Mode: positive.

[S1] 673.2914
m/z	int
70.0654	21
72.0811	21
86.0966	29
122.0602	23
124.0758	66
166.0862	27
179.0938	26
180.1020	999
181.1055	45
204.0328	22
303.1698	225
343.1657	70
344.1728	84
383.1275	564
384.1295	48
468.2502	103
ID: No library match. Ranked ion formulas (unconfirmed): C29H45N4O14+ 0.08. Low-mass fragments fit 124.0758 C7H10NO+. It comes off at 3.9 min.

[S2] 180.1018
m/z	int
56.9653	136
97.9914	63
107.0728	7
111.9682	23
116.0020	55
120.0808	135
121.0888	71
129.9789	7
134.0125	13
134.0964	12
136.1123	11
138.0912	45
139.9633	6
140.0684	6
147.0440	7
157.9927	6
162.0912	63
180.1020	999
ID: Composition C10H14NO2+; not identified further. It comes off at 3.9 min.

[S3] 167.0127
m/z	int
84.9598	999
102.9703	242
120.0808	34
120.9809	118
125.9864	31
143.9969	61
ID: Likely inorganic or metal-containing ion. It comes off at 3.9 min.

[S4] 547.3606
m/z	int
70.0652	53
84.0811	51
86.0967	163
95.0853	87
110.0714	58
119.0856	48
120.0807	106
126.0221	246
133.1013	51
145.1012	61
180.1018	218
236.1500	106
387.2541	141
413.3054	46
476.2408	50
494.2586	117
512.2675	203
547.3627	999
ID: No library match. Formula: undetermined. Low-mass fragments fit 145.1012 C11H13+, 133.1013 C10H13+, 120.0807 C8H10N+, 110.0714 C5H8N3+, 95.0853 C7H11+, 86.0967 C5H12N+, 84.0811 C5H10N+, 70.0652 C4H8N+. It comes off at 3.9 min.

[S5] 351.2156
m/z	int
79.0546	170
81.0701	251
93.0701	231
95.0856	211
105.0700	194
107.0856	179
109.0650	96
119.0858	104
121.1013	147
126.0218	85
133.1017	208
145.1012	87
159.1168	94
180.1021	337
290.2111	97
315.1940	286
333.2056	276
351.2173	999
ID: Composition C20H31O5+; not identified further. It comes off at 3.9 min.
Chance of each structure for C20H30O5 [M+H]+: 0.09 CC1C2=CC(=O)OC2(O)CC2C1C(O)CC1C(C)(CO)CCCC21C | 0.91 other

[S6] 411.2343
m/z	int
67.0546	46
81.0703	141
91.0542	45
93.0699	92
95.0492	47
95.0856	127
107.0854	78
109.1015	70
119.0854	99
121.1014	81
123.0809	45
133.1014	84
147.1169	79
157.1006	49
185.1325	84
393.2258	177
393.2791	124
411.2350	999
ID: Best ion formula, uncertain: C20H36NaO7+. This ion alone may not settle the call. It comes off at 3.9 min.

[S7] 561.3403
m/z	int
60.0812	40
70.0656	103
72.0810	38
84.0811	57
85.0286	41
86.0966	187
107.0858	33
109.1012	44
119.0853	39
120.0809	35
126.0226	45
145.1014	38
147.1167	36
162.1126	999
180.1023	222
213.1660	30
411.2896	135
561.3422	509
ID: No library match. Formula: undetermined. Low-mass fragments fit 162.1126 C7H16NO3+, 86.0966 C5H12N+, 84.0811 C5H10N+, 70.0656 C4H8N+. It comes off at 3.9 min.

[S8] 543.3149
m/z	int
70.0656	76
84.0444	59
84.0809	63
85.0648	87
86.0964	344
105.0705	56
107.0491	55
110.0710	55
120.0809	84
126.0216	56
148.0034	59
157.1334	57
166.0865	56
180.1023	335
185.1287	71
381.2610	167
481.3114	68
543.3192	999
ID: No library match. Formula: undetermined. Neutral losses: C6H10O5 to 381.2610. Low-mass fragments fit 120.0809 C8H10N+, 107.0491 C7H7O+, 105.0705 C8H9+, 86.0964 C5H12N+, 85.0648 C5H9O+, 84.0809 C5H10N+, 84.0444 C4H6NO+, 70.0656 C4H8N+. It comes off at 3.9 min.

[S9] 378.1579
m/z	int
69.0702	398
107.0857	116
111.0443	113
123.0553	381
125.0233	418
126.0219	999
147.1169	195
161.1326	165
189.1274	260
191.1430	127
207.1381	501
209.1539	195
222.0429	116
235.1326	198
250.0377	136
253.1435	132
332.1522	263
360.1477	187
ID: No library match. Ranked ion formulas (unconfirmed): C16H28NO7S+ 0.61; C19H25ClN3O3+ 0.26; C18H25N3O4P+ 0.12. Top candidate: [M+H]+ of C16H27NO7S. Neutral losses: H2O to 360.1477, CH2O2 to 332.1522. Low-mass fragments fit 161.1326 C12H17+, 147.1169 C11H15+, 125.0233 C6H5O3+, 111.0443 C6H7O2+, 107.0857 C8H11+, 69.0702 C5H9+. It comes off at 3.9 min.

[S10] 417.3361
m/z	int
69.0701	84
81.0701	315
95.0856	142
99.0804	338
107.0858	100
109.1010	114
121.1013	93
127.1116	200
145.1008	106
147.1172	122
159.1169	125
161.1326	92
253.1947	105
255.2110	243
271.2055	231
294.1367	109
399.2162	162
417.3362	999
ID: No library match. Formula: undetermined. Low-mass fragments fit 159.1169 C12H15+, 147.1172 C11H15+, 145.1008 C11H13+, 127.1116 C8H15O+, 109.1010 C8H13+, 99.0804 C6H11O+, 95.0856 C7H11+, 81.0701 C6H9+. It comes off at 3.9 min.

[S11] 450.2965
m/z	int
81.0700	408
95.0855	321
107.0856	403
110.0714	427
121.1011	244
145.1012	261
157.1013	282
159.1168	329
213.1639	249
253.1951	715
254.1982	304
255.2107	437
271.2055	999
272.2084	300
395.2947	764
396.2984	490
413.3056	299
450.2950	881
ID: Likely formula C24H39N3O5 ([M+H]+, ion C24H40N3O5+). Likely class: Carboxylic acids and derivatives. A better scan would help confirm this. It comes off at 3.9 min.

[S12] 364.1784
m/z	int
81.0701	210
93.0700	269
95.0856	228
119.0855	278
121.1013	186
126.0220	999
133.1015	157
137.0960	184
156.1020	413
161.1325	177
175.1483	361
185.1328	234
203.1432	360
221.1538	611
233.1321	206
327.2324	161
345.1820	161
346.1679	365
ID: A weak lead: FA 14:2;O2 amide of taurine, C16H29NO6S, [M+H]+. It comes off at 3.9 min.

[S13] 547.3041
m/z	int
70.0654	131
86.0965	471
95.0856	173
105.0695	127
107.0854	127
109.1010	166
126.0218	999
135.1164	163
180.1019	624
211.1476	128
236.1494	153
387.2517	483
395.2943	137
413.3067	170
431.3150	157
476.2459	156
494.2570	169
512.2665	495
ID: Best ion formula, uncertain: C26H47N2O8S+. This ion alone may not settle the call. It comes off at 3.9 min.

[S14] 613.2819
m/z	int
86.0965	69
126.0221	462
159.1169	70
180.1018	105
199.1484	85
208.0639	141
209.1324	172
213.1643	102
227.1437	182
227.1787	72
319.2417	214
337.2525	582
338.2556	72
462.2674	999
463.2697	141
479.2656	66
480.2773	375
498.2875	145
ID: Main product ions: 227.1437 C16H19O+, 213.1643 C16H21+, 208.0639 C7H14NO4S+, 199.1484 C15H19+, 180.1018 C10H14NO2+, 126.0221 C2H8NO3S+. Composition C26H49N2O10S2+; not identified further. Likely class: Steroids and steroid derivatives. It comes off at 4.0 min.

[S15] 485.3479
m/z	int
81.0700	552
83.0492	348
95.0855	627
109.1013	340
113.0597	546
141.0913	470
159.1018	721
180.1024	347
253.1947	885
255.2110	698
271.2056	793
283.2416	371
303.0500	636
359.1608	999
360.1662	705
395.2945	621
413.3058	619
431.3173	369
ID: Best ion formula, uncertain: C27H49O7+. This ion alone may not settle the call. It comes off at 4.0 min.

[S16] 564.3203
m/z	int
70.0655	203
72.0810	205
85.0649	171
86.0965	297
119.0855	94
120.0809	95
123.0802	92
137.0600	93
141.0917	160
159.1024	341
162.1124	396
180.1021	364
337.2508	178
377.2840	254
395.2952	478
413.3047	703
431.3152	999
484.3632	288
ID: Best ion formula, uncertain: C27H50NO9S+. It comes off at 4.0 min.

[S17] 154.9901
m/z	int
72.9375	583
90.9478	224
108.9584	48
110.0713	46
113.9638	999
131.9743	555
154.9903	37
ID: Likely inorganic or metal-containing ion. It comes off at 4.0 min.

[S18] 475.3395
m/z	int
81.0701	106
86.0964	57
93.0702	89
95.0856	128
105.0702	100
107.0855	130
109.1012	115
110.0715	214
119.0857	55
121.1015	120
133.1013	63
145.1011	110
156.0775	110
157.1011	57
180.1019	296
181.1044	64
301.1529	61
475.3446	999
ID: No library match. Formula: undetermined. Low-mass fragments fit 145.1011 C11H13+, 121.1015 C9H13+, 110.0715 C5H8N3+, 109.1012 C8H13+, 107.0855 C8H11+, 105.0702 C8H9+, 95.0856 C7H11+, 81.0701 C6H9+. It comes off at 4.0 min.

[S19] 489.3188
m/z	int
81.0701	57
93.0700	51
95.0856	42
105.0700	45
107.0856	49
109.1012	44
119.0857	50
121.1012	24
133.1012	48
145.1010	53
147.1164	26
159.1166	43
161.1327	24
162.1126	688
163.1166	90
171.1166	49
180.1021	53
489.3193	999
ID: Likely formula C27H46O6 ([M+Na]+, ion C27H46NaO6+). It comes off at 4.0 min.

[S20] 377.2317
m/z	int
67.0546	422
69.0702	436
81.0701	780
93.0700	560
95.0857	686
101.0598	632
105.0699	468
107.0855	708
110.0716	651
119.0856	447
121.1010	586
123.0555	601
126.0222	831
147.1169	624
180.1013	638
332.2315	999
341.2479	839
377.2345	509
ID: Composition C22H33O5+; not identified further. It comes off at 4.0 min.

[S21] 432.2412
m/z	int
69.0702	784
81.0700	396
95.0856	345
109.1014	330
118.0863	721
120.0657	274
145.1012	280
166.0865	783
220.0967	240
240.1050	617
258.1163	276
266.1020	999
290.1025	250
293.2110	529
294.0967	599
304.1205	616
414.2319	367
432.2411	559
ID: Best ion formula, uncertain: C21H38NO6S+. A better scan would help confirm this. It comes off at 4.0 min.

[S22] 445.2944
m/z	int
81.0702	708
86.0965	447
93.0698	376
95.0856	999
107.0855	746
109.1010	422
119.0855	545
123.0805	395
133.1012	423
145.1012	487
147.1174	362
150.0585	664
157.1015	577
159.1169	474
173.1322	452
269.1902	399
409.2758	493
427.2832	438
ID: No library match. Formula: undetermined. Neutral losses: H2O to 427.2832. Low-mass fragments fit 173.1322 C13H17+, 159.1169 C12H15+, 157.1015 C12H13+, 145.1012 C11H13+, 119.0855 C9H11+, 107.0855 C8H11+, 95.0856 C7H11+, 81.0702 C6H9+. It comes off at 4.0 min.

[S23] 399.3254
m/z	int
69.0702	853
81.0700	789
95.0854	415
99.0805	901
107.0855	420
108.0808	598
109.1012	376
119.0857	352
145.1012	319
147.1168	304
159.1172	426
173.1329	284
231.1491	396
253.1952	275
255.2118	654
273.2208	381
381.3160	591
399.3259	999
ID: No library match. Formula: undetermined. Neutral losses: H2O to 381.3160. Low-mass fragments fit 159.1172 C12H15+, 109.1012 C8H13+, 108.0808 C7H10N+, 107.0855 C8H11+, 99.0805 C6H11O+, 95.0854 C7H11+, 81.0700 C6H9+, 69.0702 C5H9+. It comes off at 4.0 min.

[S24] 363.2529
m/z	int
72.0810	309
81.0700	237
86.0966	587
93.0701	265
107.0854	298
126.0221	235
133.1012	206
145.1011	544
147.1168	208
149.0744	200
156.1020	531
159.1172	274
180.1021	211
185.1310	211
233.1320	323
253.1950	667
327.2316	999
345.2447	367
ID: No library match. Formula: undetermined. Neutral losses: 2 H2O to 327.2316. Low-mass fragments fit 159.1172 C12H15+, 156.1020 C8H14NO2+, 145.1011 C11H13+, 107.0854 C8H11+, 93.0701 C7H9+, 86.0966 C5H12N+, 81.0700 C6H9+, 72.0810 C4H10N+. It comes off at 4.0 min.

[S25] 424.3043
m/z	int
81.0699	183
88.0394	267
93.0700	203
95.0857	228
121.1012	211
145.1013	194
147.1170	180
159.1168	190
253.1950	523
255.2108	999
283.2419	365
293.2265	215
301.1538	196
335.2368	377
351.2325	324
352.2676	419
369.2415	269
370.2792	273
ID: Fragments: 335.2368 C24H31O+, 283.2419 C21H31+, 95.0857 C7H11+, 88.0394 C3H6NO2+. Best ion formula, uncertain: C24H42NO5+. Likely class: Steroids and steroid derivatives. It comes off at 4.0 min.
